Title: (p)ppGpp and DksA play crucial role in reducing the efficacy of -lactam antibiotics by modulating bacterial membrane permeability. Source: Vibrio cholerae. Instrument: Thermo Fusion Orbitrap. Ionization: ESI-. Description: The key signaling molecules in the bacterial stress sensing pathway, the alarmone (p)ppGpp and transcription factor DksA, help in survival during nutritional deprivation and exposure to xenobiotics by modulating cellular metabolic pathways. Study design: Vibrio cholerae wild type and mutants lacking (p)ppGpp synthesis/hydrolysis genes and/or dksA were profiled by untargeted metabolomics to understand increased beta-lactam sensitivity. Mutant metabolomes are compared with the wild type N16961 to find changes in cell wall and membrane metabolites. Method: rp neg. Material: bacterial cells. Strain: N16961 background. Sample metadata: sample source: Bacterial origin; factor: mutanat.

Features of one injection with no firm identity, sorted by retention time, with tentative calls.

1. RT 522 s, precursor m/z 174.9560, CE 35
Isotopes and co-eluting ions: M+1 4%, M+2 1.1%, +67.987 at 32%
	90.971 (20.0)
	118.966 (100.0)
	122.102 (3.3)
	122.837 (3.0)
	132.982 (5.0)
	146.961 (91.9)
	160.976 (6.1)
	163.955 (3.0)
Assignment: Reads as calcium adduct ion (CaC3H3O6-). Confidence 0.89.

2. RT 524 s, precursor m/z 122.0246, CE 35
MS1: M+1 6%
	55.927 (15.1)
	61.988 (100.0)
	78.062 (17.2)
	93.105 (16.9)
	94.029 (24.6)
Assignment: Best ion formula, uncertain: C6H4NO2-. This scan alone may not settle the call. Some main peaks are unassigned, so the spectrum may be mixed.

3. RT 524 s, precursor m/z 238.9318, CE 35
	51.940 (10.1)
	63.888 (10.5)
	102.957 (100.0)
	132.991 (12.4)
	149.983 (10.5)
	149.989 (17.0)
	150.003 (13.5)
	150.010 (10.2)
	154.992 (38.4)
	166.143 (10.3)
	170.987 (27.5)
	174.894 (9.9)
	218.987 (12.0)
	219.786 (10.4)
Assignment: Reads as salt cluster ion (C3H3O6ClNa3-). This scan alone may not settle the call. Confidence 0.93. The spectrum may be mixed.

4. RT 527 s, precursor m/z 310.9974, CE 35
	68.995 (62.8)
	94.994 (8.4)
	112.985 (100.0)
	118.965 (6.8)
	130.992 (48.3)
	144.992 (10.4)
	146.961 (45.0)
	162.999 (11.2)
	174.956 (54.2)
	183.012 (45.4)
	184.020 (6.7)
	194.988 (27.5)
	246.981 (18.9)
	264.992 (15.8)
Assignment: Not annotated. The spectrum may be mixed.

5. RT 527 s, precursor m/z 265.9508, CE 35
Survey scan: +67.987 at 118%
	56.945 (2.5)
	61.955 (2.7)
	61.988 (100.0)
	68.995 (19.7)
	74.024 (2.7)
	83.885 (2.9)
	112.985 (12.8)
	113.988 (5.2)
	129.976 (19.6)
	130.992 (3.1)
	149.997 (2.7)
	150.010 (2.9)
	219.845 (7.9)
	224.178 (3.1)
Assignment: Reads as salt cluster ion (C3H3NO9Na3-). Confidence 0.97.

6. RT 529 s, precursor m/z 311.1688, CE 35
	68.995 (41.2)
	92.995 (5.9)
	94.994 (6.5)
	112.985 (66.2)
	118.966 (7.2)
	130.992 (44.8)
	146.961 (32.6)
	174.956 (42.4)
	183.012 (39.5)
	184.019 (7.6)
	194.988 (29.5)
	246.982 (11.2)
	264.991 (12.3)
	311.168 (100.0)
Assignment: Best ion formula, uncertain: C17H27O3S-. The call may need more than this one scan. Some main peaks are unassigned, so the spectrum may be mixed. The spectrum may be mixed.

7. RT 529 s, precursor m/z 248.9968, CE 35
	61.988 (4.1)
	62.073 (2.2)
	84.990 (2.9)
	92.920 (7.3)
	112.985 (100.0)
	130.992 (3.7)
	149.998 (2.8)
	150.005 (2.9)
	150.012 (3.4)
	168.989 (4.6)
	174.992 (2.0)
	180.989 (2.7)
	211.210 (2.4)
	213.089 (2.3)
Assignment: Reads as inorganic or metal-containing ion. Confidence 0.80. The spectrum may be mixed.

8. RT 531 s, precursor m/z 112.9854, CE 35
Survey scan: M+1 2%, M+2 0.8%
	68.995 (100.0) (CF3- (loss of CO2))
	84.990 (2.3)
	112.985 (2.1) (C2F3O2- (precursor))
Assignment: [M-H]- of C2HF3O2, probably Trifluoroacetic acid, O=C(O)C(F)(F)F. Class: Carboxylic acids and derivatives. Confidence 0.81.
Candidates for C2HF3O2 [M-H]-, with the chance of each: Trifluoroacetic acid, O=C(O)C(F)(F)F, p=0.81; not listed, p=0.19

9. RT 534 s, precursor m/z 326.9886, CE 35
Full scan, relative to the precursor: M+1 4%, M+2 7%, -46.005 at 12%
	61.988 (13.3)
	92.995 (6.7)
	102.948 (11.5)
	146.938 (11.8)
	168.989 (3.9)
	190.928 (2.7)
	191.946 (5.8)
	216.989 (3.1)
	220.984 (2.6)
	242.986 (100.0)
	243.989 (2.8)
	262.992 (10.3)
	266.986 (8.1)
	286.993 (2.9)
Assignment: Reads as inorganic or metal-containing ion. Confidence 0.80.

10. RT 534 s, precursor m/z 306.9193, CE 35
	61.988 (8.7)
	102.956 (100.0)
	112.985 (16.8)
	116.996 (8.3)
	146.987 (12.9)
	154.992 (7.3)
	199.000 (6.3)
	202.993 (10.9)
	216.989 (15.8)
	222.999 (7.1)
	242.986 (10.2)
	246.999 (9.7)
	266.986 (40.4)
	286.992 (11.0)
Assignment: Reads as salt cluster ion (C4O4ClF6Na2-). Confidence 0.86. The spectrum may be mixed.

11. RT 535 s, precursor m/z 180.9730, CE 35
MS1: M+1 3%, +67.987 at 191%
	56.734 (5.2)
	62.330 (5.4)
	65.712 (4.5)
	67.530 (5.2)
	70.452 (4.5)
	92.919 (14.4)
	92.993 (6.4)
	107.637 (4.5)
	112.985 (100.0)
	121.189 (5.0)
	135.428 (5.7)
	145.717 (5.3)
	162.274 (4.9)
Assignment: Reads as inorganic or metal-containing ion. This scan alone may not settle the call. Confidence 0.78.

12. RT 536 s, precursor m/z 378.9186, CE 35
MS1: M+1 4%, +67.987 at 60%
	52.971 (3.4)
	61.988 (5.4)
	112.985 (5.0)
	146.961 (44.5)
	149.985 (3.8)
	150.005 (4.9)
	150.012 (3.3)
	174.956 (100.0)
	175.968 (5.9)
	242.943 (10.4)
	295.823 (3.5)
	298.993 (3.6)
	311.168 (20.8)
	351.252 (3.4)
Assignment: Reads as inorganic or metal-containing ion. Confidence 0.80.

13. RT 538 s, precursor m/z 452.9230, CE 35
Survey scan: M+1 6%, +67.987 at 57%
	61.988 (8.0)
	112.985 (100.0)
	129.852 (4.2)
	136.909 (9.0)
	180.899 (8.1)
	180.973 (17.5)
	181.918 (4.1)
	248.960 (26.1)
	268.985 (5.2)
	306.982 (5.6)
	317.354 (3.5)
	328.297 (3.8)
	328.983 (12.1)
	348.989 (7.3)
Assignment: Reads as inorganic or metal-containing ion. Confidence 0.80.

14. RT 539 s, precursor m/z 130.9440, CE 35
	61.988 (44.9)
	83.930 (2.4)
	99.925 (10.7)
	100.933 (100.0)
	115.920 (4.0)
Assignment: Reads as inorganic or metal-containing ion. Confidence 0.80.

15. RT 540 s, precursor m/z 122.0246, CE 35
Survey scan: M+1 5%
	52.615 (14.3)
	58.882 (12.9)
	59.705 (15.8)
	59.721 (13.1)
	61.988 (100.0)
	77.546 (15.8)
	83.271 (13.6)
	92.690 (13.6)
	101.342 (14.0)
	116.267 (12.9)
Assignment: Best ion formula, uncertain: C6H4NO2-. This scan alone may not settle the call. Some main peaks are unassigned, so the spectrum may be mixed.
